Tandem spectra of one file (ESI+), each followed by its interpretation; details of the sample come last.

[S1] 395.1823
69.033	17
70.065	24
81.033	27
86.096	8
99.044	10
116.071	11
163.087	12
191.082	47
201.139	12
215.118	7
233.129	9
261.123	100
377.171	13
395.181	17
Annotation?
Precursor loses H2O to 377.171. Tentative formulas, best first: C19H27N2O7+ (97% of fragment height). If right, neutral C19H26N2O7, [M+H]+. If C19H27N2O7+: peaks explained: 377.171 C19H25N2O6+, 261.123 C14H17N2O3+, 233.129 C13H17N2O2+, 215.118 C13H15N2O+, 201.139 C13H17N2+, 191.082 C10H11N2O2+, 163.087 C9H11N2O+, 116.071 C5H10NO2+, 99.044 C5H7O2+, 86.096 C5H12N+, 81.033 C5H5O+, 70.065 C4H8N+, 69.033 C4H5O+. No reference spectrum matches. Retention time: 5.1 min.

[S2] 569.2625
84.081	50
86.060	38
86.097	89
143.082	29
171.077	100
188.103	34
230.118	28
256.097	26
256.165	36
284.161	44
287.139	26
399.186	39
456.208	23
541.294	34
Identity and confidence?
Small ions: 171.077 C7H11N2O3+, 143.082 C6H11N2O2+, 86.097 C5H12N+, 86.060 C4H8NO+, 84.081 C5H10N+. No formula scored well. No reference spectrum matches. Retention time: 5.0 min.

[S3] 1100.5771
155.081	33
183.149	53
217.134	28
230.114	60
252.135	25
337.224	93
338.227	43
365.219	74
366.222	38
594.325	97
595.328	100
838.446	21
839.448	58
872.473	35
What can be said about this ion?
Ion formula C55H78N11O13+; adduct and structure open. Class: Carboxylic acids and derivatives. Retention time: 5.1 min.
Peak formulas, by exact mass: 155.081 = C7H11N2O2+; 183.149 = C10H19N2O+; 217.134 = C13H17N2O+; 230.114 = C9H16N3O4+; 252.135 = C12H18N3O3+; 337.224 = C17H29N4O3+

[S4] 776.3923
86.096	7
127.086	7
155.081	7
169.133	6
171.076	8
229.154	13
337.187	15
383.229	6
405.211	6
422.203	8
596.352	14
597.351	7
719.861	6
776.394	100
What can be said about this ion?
Small ions: 171.076 C7H11N2O3+, 86.096 C5H12N+. No formula scored well. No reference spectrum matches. Retention time: 5.0 min.

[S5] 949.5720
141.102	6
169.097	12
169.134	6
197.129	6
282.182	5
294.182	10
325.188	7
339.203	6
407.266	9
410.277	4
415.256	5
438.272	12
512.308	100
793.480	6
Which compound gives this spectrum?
Small ions: 169.134 C9H17N2O+, 169.097 C8H13N2O2+, 141.102 C7H13N2O+. No formula scored well. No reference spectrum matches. Retention time: 5.1 min.

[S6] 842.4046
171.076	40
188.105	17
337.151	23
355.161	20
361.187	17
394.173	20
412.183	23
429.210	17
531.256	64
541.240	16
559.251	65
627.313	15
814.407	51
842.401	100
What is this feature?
Precursor loses CO to 814.407. Small ions: 171.076 C7H11N2O3+. No formula scored well. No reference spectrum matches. Retention time: 5.1 min.

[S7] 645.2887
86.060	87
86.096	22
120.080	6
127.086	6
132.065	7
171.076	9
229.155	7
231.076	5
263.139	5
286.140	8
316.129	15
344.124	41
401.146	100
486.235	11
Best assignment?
Small ions: 171.076 C7H11N2O3+, 132.065 C5H10NO3+, 120.080 C8H10N+, 86.096 C5H12N+, 86.060 C4H8NO+. No formula scored well. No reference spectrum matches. Retention time: 5.1 min.

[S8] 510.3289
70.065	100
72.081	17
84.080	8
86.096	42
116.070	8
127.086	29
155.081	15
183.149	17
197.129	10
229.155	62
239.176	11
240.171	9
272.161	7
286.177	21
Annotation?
Ion C25H44N5O6+, likely [M+H]+ of C25H43N5O6; structure open. Retention time: 5.0 min.
Peak formulas, by exact mass: 70.065 = C4H8N+; 72.081 = C4H10N+; 84.080 = C5H10N+; 86.096 = C5H12N+; 116.070 = C5H10NO2+; 127.086 = C6H11N2O+; 155.081 = C7H11N2O2+; 183.149 = C10H19N2O+; 197.129 = C10H17N2O2+; 229.155 = C11H21N2O3+; 239.176 = C13H23N2O2+; 240.171 = C12H22N3O2+; 272.161 = C12H22N3O4+; 286.177 = C13H24N3O4+

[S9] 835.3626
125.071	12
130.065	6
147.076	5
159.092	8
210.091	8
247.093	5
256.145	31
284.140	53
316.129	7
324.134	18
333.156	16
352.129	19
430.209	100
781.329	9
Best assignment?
Small ions: 159.092 C10H11N2+, 147.076 C5H11N2O3+, 130.065 C9H8N+, 125.071 C6H9N2O+. No formula scored well. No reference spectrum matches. Retention time: 5.1 min.

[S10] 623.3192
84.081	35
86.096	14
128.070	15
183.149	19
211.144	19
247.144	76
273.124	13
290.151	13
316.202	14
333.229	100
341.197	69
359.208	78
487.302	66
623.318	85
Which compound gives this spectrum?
Ion formula probably C30H44N6NaO7+. Another ion of the same compound would help confirm this. Retention time: 5.0 min.
Peak formulas, by exact mass: 84.081 = C5H10N+; 86.096 = C5H12N+; 128.070 = C6H10NO2+; 183.149 = C10H19N2O+; 211.144 = C11H19N2O2+; 247.144 = C14H19N2O2+; 273.124 = C15H17N2O3+; 316.202 = C18H26N3O2+; 623.318 = precursor

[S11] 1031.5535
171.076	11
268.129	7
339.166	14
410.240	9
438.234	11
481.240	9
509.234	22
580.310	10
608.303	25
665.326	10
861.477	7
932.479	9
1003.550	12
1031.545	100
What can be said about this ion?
Small ions: 171.076 C7H11N2O3+. No formula scored well. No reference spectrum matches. Retention time: 5.0 min.

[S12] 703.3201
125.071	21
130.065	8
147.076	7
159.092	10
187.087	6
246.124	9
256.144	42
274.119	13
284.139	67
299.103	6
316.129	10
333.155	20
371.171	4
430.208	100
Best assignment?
Likely NC(=O)CCC(NC(=O)C(Cc1c[nH]c2ccccc12)NC(=O)C1CCCN1C(=O)C(Cc1c[nH]c2ccccc12)NC(=O)C(N)CO)C(=O)O or a close isomer (C35H42N8O8, [M+H]+). Retention time: 5.1 min.
Peak formulas, by exact mass: 125.071 = C6H9N2O+; 130.065 = C9H8N+; 147.076 = C5H11N2O3+; 159.092 = C10H11N2+; 187.087 = C11H11N2O+; 246.124 = C13H16N3O2+; 256.144 = C15H18N3O+; 274.119 = C14H16N3O3+; 284.139 = C16H18N3O2+; 299.103 = C16H15N2O4+; 316.129 = C16H18N3O4+; 430.208 = C21H28N5O5+
Structure candidates for C35H42N8O8 [M+H]+, most likely first: NC(=O)CCC(NC(=O)C(Cc1c[nH]c2ccccc12)NC(=O)C1CCCN1C(=O)C(Cc1c[nH]c2ccccc12)NC(=O)C(N)CO)C(=O)O, p=74%; other, p=26%

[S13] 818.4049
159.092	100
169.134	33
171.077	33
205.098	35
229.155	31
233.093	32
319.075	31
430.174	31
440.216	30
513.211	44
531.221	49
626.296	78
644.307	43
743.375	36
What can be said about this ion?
Small ions: 171.077 C7H11N2O3+, 169.134 C9H17N2O+, 159.092 C10H11N2+. No formula scored well. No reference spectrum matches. Retention time: 5.1 min.

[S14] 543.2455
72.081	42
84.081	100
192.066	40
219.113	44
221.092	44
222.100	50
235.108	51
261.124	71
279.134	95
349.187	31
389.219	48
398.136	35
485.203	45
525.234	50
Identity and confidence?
Precursor loses H2O to 525.234. Small ions: 84.081 C5H10N+, 72.081 C4H10N+. Tentative formulas, best first: C27H35N4O8+ (100% of fragment height). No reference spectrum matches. Retention time: 5.1 min.

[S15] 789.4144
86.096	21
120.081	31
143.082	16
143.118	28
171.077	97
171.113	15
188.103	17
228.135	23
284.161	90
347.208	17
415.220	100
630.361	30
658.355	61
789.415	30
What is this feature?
Small ions: 171.113 C8H15N2O2+, 171.077 C7H11N2O3+, 143.118 C7H15N2O+, 143.082 C6H11N2O2+, 120.081 C8H10N+, 86.096 C5H12N+. No formula scored well. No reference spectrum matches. Retention time: 5.0 min.

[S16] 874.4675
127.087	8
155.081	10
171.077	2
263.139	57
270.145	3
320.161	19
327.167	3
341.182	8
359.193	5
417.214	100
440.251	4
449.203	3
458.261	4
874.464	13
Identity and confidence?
Small ions: 155.081 C7H11N2O2+, 127.087 C6H11N2O+. No formula scored well. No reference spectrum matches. Retention time: 5.0 min.

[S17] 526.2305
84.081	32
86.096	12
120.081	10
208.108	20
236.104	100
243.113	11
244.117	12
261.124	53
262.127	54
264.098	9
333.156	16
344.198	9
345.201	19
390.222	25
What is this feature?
Ion C26H32N5O7+, likely [M+H]+ of C26H31N5O7; structure open. Retention time: 5.1 min.
Peak formulas, by exact mass: 84.081 = C5H10N+; 86.096 = C5H12N+; 120.081 = C8H10N+; 208.108 = C10H14N3O2+; 236.104 = C11H14N3O3+; 243.113 = C14H15N2O2+; 244.117 = C9H16N4O4+•; 261.124 = C14H17N2O3+; 264.098 = C12H14N3O4+; 333.156 = C16H21N4O4+ loss of C10H11NO3; 344.198 = C19H26N3O3+ loss of C7H6N2O4

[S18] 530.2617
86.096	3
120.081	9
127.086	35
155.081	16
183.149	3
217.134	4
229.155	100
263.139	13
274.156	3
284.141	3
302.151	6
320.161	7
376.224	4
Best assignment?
Ion formula probably C26H36N5O7+. Retention time: 5.1 min.
Peak formulas, by exact mass: 120.081 = C8H10N+; 127.086 = C6H11N2O+; 155.081 = C7H11N2O2+; 217.134 = C13H17N2O+; 229.155 = C11H21N2O3+; 263.139 = C14H19N2O3+; 302.151 = C16H20N3O3+; 320.161 = C16H22N3O4+; 376.224 = C20H30N3O4+ loss of C6H6N2O3

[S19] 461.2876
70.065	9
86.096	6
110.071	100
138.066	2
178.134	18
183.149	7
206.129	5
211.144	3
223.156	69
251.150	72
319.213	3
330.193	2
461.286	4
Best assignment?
Small ions: 110.071 C5H8N3+, 86.096 C5H12N+, 70.065 C4H8N+. Tentative formulas, best first: C23H37N6O4+ (100% of fragment height). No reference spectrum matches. Retention time: 5.1 min.

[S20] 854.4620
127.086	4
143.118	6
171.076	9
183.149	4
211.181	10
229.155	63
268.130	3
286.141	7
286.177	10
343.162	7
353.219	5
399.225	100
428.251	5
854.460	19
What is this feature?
Ion formula probably C38H64N9O13+. Retention time: 5.1 min.
Peak formulas, by exact mass: 127.086 = C6H11N2O+; 143.118 = C7H15N2O+; 171.076 = C7H11N2O3+; 211.181 = C12H23N2O+; 229.155 = C11H21N2O3+; 854.460 = precursor

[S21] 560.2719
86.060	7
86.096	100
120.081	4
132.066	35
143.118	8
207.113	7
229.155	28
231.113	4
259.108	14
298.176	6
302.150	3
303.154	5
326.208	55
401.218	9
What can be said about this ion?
Small ions: 143.118 C7H15N2O+, 132.066 C5H10NO3+, 86.096 C5H12N+, 86.060 C4H8NO+. Tentative formulas, best first: C27H38N5O8+ (100% of fragment height). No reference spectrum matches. Retention time: 5.1 min.

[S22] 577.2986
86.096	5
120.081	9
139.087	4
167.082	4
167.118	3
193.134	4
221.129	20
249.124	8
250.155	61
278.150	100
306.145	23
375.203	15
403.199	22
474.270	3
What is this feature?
Ion C27H41N6O8+, likely [M+H]+ of C27H40N6O8; structure open. This scan alone may not settle the call. Retention time: 5.0 min.
Peak formulas, by exact mass: 86.096 = C5H12N+; 120.081 = C8H10N+; 193.134 = C11H17N2O+; 221.129 = C12H17N2O2+; 249.124 = C13H17N2O3+; 250.155 = C13H20N3O2+; 278.150 = C14H20N3O3+; 306.145 = C15H20N3O4+; 375.203 = C19H27N4O4+; 403.199 = C20H27N4O5+ loss of C7H14N2O3

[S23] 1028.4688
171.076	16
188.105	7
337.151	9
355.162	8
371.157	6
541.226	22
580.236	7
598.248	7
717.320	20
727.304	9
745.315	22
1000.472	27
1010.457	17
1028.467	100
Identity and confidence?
Precursor loses H2O to 1010.457, CO to 1000.472. Small ions: 171.076 C7H11N2O3+. No formula scored well. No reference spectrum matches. Retention time: 5.0 min.

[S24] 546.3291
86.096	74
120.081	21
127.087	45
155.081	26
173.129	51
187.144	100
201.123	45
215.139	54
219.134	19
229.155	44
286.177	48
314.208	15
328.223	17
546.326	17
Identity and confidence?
Ion formula probably C28H44N5O6+. This scan alone may not settle the call. Retention time: 5.1 min.
Peak formulas, by exact mass: 86.096 = C5H12N+; 120.081 = C8H10N+; 127.087 = C6H11N2O+; 155.081 = C7H11N2O2+; 173.129 = C8H17N2O2+; 187.144 = C9H19N2O2+; 201.123 = C9H17N2O3+; 215.139 = C10H19N2O3+; 219.134 = C9H19N2O4+; 229.155 = C11H21N2O3+; 286.177 = C13H24N3O4+; 314.208 = C15H28N3O4+; 328.223 = C16H30N3O4+; 546.326 = precursor

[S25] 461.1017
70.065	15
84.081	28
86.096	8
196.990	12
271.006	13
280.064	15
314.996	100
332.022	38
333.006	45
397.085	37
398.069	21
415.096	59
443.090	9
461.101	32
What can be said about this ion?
Precursor loses CH2O2 to 415.096, CH2O2 + H2O to 397.085. Tentative formulas, best first: C21H21N2O8S+ (97% of fragment height); C15H22N2NaO13+ (97% of fragment height). If right, neutral C21H20N2O8S, [M+H]+. If C21H21N2O8S+: fragments: 443.090 C21H19N2O7S+, 415.096 C20H19N2O6S+, 398.069 C20H16NO6S+, 397.085 C20H17N2O5S+, 333.006 C15H9O7S+, 332.022 C15H10NO6S+, 280.064 C13H14NO4S+, 196.990 C8H5O4S+, 86.096 C5H12N+, 84.081 C5H10N+, 70.065 C4H8N+. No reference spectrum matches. Retention time: 5.0 min.

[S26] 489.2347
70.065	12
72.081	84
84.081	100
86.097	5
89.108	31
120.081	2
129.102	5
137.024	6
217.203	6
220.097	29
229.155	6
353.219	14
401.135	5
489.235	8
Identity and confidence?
[M+H]+ of C24H32N4O7, probably Cepaciachelin, NCCCCNC(=O)C(CCCCNC(=O)c1cccc(O)c1O)NC(=O)c1cccc(O)c1O. Retention time: 5.1 min.
Peak formulas, by exact mass: 70.065 = C4H8N+; 72.081 = C4H10N+ from *CCCCN; 84.081 = C5H10N+; 86.097 = C5H12N+; 89.108 = C4H13N2+ from *NCCCCN; 129.102 = C6H13N2O+; 137.024 = C7H5O3+ from *C(=O)c1cccc(O)c1O; 217.203 = C10H25N4O+; 220.097 = C12H14NO3+; 229.155 = C11H21N2O3+; 353.219 = C17H29N4O4+ loss of C7H4O3; 401.135 = C20H21N2O7+ from *C(=O)C(CCCCNC(=O)c1cccc(O)c1O)NC(=O)c1cccc(O)c1O; 489.235 = precursor
Structure candidates for C24H32N4O7 [M+H]+, most likely first: Cepaciachelin, NCCCCNC(=O)C(CCCCNC(=O)c1cccc(O)c1O)NC(=O)c1cccc(O)c1O, p=73%; other, p=27%

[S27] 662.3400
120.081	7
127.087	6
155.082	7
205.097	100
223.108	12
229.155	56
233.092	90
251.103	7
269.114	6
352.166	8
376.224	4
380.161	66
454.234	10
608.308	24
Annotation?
Precursor loses 3 H2O to 608.308. Small ions: 155.082 C7H11N2O2+, 127.087 C6H11N2O+, 120.081 C8H10N+. No formula scored well. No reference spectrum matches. Retention time: 5.1 min.

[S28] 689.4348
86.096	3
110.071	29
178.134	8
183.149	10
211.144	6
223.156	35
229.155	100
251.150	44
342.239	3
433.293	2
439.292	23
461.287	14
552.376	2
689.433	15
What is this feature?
[M+H]+ of C34H56N8O7; a weak lead is CC(C)CC(NC(=O)C1CCCN1C(=O)C(CC(C)C)NC(=O)C1CCCN1C(=O)C(CC(C)C)NC(=O)C(N)Cc1cnc[nH]1)C(=O)O or something close to it. Retention time: 5.1 min.
Peak formulas, by exact mass: 110.071 = C5H8N3+; 178.134 = C10H16N3+; 183.149 = C10H19N2O+; 211.144 = C11H19N2O2+; 223.156 = C11H19N4O+; 229.155 = C11H21N2O3+; 251.150 = C12H19N4O2+; 461.287 = C23H37N6O4+; 689.433 = precursor
Structure candidates for C34H56N8O7 [M+H]+, most likely first: CC(C)CC(NC(=O)C1CCCN1C(=O)C(CC(C)C)NC(=O)C1CCCN1C(=O)C(CC(C)C)NC(=O)C(N)Cc1cnc[nH]1)C(=O)O, p=31%; CC(C)CC(N)C(=O)NC(Cc1cnc[nH]1)C(=O)NC(CC(C)C)C(=O)N1CCCC1C(=O)NC(CC(C)C)C(=O)N1CCCC1C(=O)O, p=4%; other, p=65%

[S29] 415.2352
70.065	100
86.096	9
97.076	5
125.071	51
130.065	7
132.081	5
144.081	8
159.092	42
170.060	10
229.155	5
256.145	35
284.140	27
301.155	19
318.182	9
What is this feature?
[M+H]+ of C22H30N4O4; a weak lead is CCC(C)C(NC(=O)C(Cc1c[nH]c2ccccc12)NC(=O)C1CCCN1)C(=O)O or something close to it. Class: Carboxylic acids and derivatives. Retention time: 5.0 min.
Peak formulas, by exact mass: 70.065 = C4H8N+; 86.096 = C5H12N+; 97.076 = C5H9N2+; 125.071 = C6H9N2O+; 130.065 = C9H8N+; 132.081 = C9H10N+; 144.081 = C10H10N+; 159.092 = C10H11N2+; 170.060 = C11H8NO+; 229.155 = C11H21N2O3+ loss of C11H10N2O; 256.145 = C15H18N3O+ loss of C7H13NO3; 284.140 = C16H18N3O2+ loss of C6H13NO2; 301.155 = C17H21N2O3+ loss of C5H10N2O; 318.182 = C17H24N3O3+ loss of C5H7NO
Structure candidates for C22H30N4O4 [M+H]+, most likely first: CCC(C)C(NC(=O)C(Cc1c[nH]c2ccccc12)NC(=O)C1CCCN1)C(=O)O, p=24%; CC(C)CC(NC(=O)C(Cc1c[nH]c2ccccc12)NC(=O)C1CCCN1)C(=O)O, p=12%; other, p=64%

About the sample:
Species: Burkholderia
MS platform: Orbitrap ID-X
Study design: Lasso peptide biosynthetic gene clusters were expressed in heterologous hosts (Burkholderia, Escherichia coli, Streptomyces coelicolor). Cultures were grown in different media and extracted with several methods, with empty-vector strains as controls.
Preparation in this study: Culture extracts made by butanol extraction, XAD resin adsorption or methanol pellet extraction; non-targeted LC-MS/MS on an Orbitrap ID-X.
This injection: extract: butanol; method: Orbitrap ID-X LC-MS/MS; medium: 2S4G
Data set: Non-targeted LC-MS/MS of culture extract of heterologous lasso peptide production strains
